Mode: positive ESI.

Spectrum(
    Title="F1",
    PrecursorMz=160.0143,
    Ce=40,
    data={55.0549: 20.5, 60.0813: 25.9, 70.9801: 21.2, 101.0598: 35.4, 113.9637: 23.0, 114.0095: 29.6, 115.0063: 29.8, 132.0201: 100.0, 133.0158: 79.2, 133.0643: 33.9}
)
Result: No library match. No formula scored well. Neutral losses: CO to 132.0201. The spectrum may be mixed. tR 42 s.

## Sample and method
Source: Homo sapiens
Mass spectrometer: Thermo Orbitrap Exploris 120
Material: whole blood
Method: positive ion mode, C18
Sample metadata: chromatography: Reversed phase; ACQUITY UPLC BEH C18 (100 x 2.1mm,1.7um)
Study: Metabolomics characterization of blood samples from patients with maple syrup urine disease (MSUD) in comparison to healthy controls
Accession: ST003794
